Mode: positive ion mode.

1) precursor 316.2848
++++ over 70%: m/z 88.0752 [C4H10NO+]
+++ 30 to 70%: m/z 255.2314 [C16H31O2+ (C2H7NO lost)]; 316.2845 [C18H38NO3+ (precursor)]
++ 10 to 30%: m/z 106.0858 [C4H12NO2+]; 256.2348
+ up to 10%: m/z 70.0648 [C4H8N+]; 89.0784
Which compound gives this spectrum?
Ion C18H38NO3+, likely [M+H]+ of C18H37NO3; structure open. Likely class: Fatty Acyls. Confidence 0.97. RT 532 s.
Candidates for C18H37NO3 [M+H]+, with the chance of each: N,N-bis(2-hydroxyethyl)tetradecanamide, CCCCCCCCCCCCCC(=O)N(CCO)CCO: 0.30; something else: 0.70

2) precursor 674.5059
++++ over 70%: m/z 117.0903 [C6H13O2+]
+++ 30 to 70%: m/z 59.0488 [C3H7O+]
++ 10 to 30%: m/z 115.0748 [C6H11O2+]; 175.1325 [C9H19O3+]
+ up to 10%: m/z 62.9251; 73.0648 [C4H9O+]; 98.8606; 119.8838; 125.9899; 145.0861 [C7H13O3+]; 192.0397; 280.9336; 293.0149; 349.8177; 353.3769 [C24H49O+]; 610.7530
Which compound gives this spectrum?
[M+NH4]+ of C33H68O12, probably PPG (11), CC(O)COC(C)COC(C)COC(C)COC(C)COC(C)COC(C)COC(C)COC(C)COC(C)COC(C)CO. Likely class: Organooxygen compounds. Confidence 0.87. RT 522 s.
Candidates for C33H68O12 [M+NH4]+, with the chance of each: PPG (11), CC(O)COC(C)COC(C)COC(C)COC(C)COC(C)COC(C)COC(C)COC(C)COC(C)COC(C)CO: 0.87; something else: 0.13

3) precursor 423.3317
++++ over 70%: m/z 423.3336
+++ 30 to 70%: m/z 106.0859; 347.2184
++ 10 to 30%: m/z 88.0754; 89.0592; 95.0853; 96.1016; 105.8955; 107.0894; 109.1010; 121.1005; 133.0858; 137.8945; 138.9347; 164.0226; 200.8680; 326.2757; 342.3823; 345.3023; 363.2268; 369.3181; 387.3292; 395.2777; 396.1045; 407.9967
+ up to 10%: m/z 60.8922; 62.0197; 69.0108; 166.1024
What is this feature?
The ion is C22H47O7+. This scan alone may not settle the call. RT 550 s.

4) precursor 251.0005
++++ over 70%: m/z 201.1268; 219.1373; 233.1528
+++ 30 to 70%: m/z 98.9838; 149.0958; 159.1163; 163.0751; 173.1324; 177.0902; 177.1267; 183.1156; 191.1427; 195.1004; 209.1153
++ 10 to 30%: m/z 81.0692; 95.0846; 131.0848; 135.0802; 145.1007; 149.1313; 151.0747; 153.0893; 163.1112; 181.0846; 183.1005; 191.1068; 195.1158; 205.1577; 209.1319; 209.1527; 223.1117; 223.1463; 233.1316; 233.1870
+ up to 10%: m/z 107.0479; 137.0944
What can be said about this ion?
Tentative composition C6H14Cl2O4P+. This scan alone may not settle the call. RT 487 s.

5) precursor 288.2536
++++ over 70%: m/z 88.0752 [C4H10NO+]
+++ 30 to 70%: m/z 227.2001 [C14H27O2+ (C2H7NO lost)]; 288.2530 [C16H34NO3+ (precursor)]
++ 10 to 30%: m/z 106.0858 [C4H12NO2+]
+ up to 10%: m/z 70.0647 [C4H8N+]; 89.0784; 228.2035
What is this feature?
Tentatively Lauryl diethanolamide, CCCCCCCCCCCC(=O)N(CCO)CCO or a related isomer (C16H33NO3, [M+H]+). Likely class: Fatty Acyls. Confidence 0.61. RT 505 s.
Candidates for C16H33NO3 [M+H]+, with the chance of each: Lauryl diethanolamide, CCCCCCCCCCCC(=O)N(CCO)CCO: 0.61; 2-(2-hydroxyethylamino)ethyl dodecanoate, CCCCCCCCCCCC(=O)OCCNCCO: 0.06; something else: 0.33

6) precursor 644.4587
++++ over 70%: m/z 145.0853 [C7H13O3+]
+++ 30 to 70%: m/z 73.0643 [C4H9O+]
++ 10 to 30%: m/z 131.0698 [C6H11O3+]
+ up to 10%: m/z 59.0492; 87.0436 [C4H7O2+]; 117.0543 [C5H9O3+]; 117.0897; 133.0858
What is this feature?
Ion C31H66NO12+, likely [M+NH4]+ of C31H62O12; structure open. Confidence 0.73. RT 546 s.

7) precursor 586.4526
++++ over 70%: m/z 117.0904 [C6H13O2+]
+++ 30 to 70%: m/z 59.0487 [C3H7O+]
++ 10 to 30%: m/z 115.0747 [C6H11O2+]; 117.0539 [C5H9O3+]; 155.1420 [C10H19O+]; 175.1323 [C9H19O3+]; 233.1744 [C12H25O4+]; 429.2268
+ up to 10%: m/z 54.0199; 57.0334 [C3H5O+]; 73.0645 [C4H9O+]; 92.9098; 99.0799 [C6H11O+]; 101.0955 [C6H13O+]; 110.9170; 117.9306; 139.1101 [C9H15O+]; 145.0855 [C7H13O3+]; 157.1217 [C9H17O2+]; 159.8970; 195.9988; 204.0488 [C7H10NO6+]; 271.7200; 308.2227; 338.1382; 480.2328; 480.2996; 492.2974; 516.1880
What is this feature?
Ion C29H64NO10+, likely [M+NH4]+ of C29H60O10; structure open. Likely class: Organooxygen compounds. This scan alone may not settle the call. Confidence 0.88. RT 468 s.
Candidates for C29H60O10 [M+NH4]+, with the chance of each: CCOC(C)COC(C)COC(C)COC(C)COC(C)COC(C)COC(C)COC(C)COC(C)CO: 0.06; CCOCC(C)OCC(C)OCC(C)OCC(C)OCC(C)OCC(C)OCC(C)OCC(C)OCC(C)O: 0.04; something else: 0.90

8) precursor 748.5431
++++ over 70%: m/z 131.0698 [C6H11O3+]
+++ 30 to 70%: m/z 115.0749 [C6H11O2+]; 133.0855 [C6H13O3+]
++ 10 to 30%: m/z 57.0337 [C3H5O+]; 59.0494 [C3H7O+]; 73.0649 [C4H9O+]; 75.0440 [C3H7O2+]; 89.0593 [C4H9O2+]; 113.0596 [C6H9O2+]; 117.0547 [C5H9O3+]; 117.0902 [C6H13O2+]; 145.0856 [C7H13O3+]; 173.1166 [C9H17O3+]
+ up to 10%: m/z 67.9165; 73.0283 [C3H5O2+]; 74.0176; 87.9114; 93.9200; 97.0641 [C6H9O+]; 103.0752 [C5H11O2+]; 114.0385; 129.0912 [C7H13O2+]; 131.1121; 135.1167 [C10H15+]; 164.9655 [C3HO8+]; 175.0964 [C8H15O4+]; 196.0175; 203.8953; 213.2577; 239.7376; 283.0385; 345.2407 [C22H33O3+]; 483.6613; 518.1594; 568.2380
Identity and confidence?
Ion C36H78NO14+, likely [M+NH4]+ of C36H74O14; structure open. This scan alone may not settle the call. Confidence 0.74. RT 491 s.

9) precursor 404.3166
++++ over 70%: m/z 88.0753 [C4H10NO+]
+++ 30 to 70%: m/z 78.9099; 86.0140; 101.9722; 106.0859 [C4H12NO2+]; 404.3202
Best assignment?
Tentative composition C25H42NO3+. Confidence 0.79. RT 488 s.

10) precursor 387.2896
++++ over 70%: m/z 369.2769 [C25H37O2+ (H2O lost)]
+++ 30 to 70%: m/z 88.0751
++ 10 to 30%: m/z 106.0861; 199.1477 [C15H19+]; 326.2761; 337.2527
+ up to 10%: m/z 67.0861; 111.0913; 133.8280; 146.1438; 179.1442; 269.2621; 313.2188; 319.2411 [C24H31+ (CH8O3 lost)]; 338.9534; 343.0814; 359.1230; 369.2361; 369.3167
Which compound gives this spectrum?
Likely Cholic Acid, Methyl Ester, COC(=O)CCC(C)C1CCC2C3C(O)CC4CC(O)CCC4(C)C3CC(O)C12C or a close isomer (C25H42O5, [M+H-2H2O]+). Likely class: Steroids and steroid derivatives. This scan alone may not settle the call. Confidence 0.78. RT 530 s.
Candidates for C25H42O5 [M+H-2H2O]+, with the chance of each: Cholic Acid, Methyl Ester, COC(=O)CCC(C)C1CCC2C3C(O)CC4CC(O)CCC4(C)C3CC(O)C12C: 0.33; something else: 0.67

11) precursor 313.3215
++++ over 70%: m/z 268.2628 [C17H34NO+ (C2H7N lost)]; 313.3206 [C19H41N2O+ (precursor)]
++ 10 to 30%: m/z 269.2661
What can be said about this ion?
Likely N-[3-(dimethylamino)propyl]tetradecanamide, CCCCCCCCCCCCCC(=O)NCCCN(C)C or a close isomer (C19H40N2O, [M+H]+). Likely class: Fatty Acyls. Confidence 0.81. RT 526 s.
Candidates for C19H40N2O [M+H]+, with the chance of each: N-[3-(dimethylamino)propyl]tetradecanamide, CCCCCCCCCCCCCC(=O)NCCCN(C)C: 0.81; something else: 0.19

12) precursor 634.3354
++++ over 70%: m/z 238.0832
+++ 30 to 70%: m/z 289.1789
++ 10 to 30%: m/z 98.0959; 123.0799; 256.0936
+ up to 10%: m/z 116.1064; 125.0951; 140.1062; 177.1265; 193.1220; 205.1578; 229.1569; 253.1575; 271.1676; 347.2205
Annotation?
Tentative formulas, best first: C30H53NO11P+ (score 0.50, explains 100%); C35H49NNaO8+ (score 0.29, explains 100%). If C30H53NO11P+: assigned ions: 347.2205 C21H31O4+, 289.1789 C18H25O3+, 271.1676 C18H23O2+, 256.0936 C8H19NO6P+, 238.0832 C8H17NO5P+, 193.1220 C12H17O2+, 123.0799 C8H11O+, 116.1064 C6H14NO+, 98.0959 C6H12N+. RT 468 s.

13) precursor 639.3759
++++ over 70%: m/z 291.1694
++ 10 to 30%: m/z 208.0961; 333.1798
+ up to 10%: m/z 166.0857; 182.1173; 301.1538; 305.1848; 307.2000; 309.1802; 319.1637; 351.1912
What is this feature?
Fragments with one fitting formula: 166.0857 C9H12NO2+. Tentative formulas, best first: C35H51N4O7+ (score 0.25, explains 97%). RT 499 s.

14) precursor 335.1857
++++ over 70%: m/z 275.1637 [C17H23O3+ (C2H4O2 lost)]
+++ 30 to 70%: m/z 117.0543 [C5H9O3+]; 335.1890
++ 10 to 30%: m/z 177.0549; 219.1371 [C14H19O2+]; 257.1535
+ up to 10%: m/z 95.0856; 109.1016; 125.0962 [C8H13O+]; 147.0807; 147.1165; 173.0963; 177.0910; 191.1075; 198.1051; 201.0900; 205.0870; 205.1229; 219.1018; 227.1438; 233.1551; 237.0755 [C12H13O5+ (C7H14 lost)]; 238.2174; 243.1763; 245.1543; 251.1279; 255.0855; 271.2073; 274.1943; 275.1395; 281.1902; 303.0769; 303.1335; 303.1594; 317.2124; 330.0119
What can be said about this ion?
Tentative composition C19H27O5+. Confidence 0.65. RT 486 s.

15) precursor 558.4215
++++ over 70%: m/z 89.0591 [C4H9O2+]; 133.0853 [C6H13O3+]
++ 10 to 30%: m/z 71.0850 [C5H11+]; 85.1006 [C6H13+]; 177.1113 [C8H17O4+]
+ up to 10%: m/z 57.0696 [C4H9+]; 69.0692; 73.0641; 87.0434 [C4H7O2+]; 107.0695 [C4H11O3+]; 117.0903 [C6H13O2+]; 127.1468 [C9H19+]; 131.0694; 171.1729 [C11H23O+]; 215.1992; 221.1362; 239.1455; 259.2232; 327.1989
What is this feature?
Tentatively CCCCCCCCCOCCOCCOCCOCCOCCOCCOCCOCCOCCO (C27H56O10, [M+NH4]+). Likely class: Organooxygen compounds. Confidence 0.54. RT 543 s.
Candidates for C27H56O10 [M+NH4]+, with the chance of each: CCCCCCCCCOCCOCCOCCOCCOCCOCCOCCOCCOCCO: 0.54; something else: 0.46

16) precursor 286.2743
++++ over 70%: m/z 286.2731 [C17H36NO2+ (precursor)]
+ up to 10%: m/z 58.0647 [C3H8N+]; 118.0857 [C5H12NO2+]
Which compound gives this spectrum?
Ion C17H36NO2+, likely [M]+ of C17H36NO2; structure open. Likely class: Carboxylic acids and derivatives. Confidence 0.83. RT 526 s.
Candidates for C17H36NO2 [M]+, with the chance of each: (2-dodecoxy-2-oxoethyl)-trimethylazanium, CCCCCCCCCCCCOC(=O)C[N+](C)(C)C: 0.29; dodecyl-(2-methoxy-2-oxoethyl)-dimethylazanium, CCCCCCCCCCCC[N+](C)(C)CC(=O)OC: 0.05; something else: 0.66

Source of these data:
Source given for the study: environmental samples
Acquired on: LTQ Orbitrap Elite
Study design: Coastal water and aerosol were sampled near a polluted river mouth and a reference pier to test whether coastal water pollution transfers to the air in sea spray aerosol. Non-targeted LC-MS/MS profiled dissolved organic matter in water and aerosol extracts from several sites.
Run details: method: LC-MS/MS positive mode, LTQ Orbitrap Elite; setting: river water (Tijuana River); latitude and longitude as deposited: 32.55 N, 117.08 W; extract: PPL solid-phase extraction; material: seawater or river water; site: Tijuana River
Study: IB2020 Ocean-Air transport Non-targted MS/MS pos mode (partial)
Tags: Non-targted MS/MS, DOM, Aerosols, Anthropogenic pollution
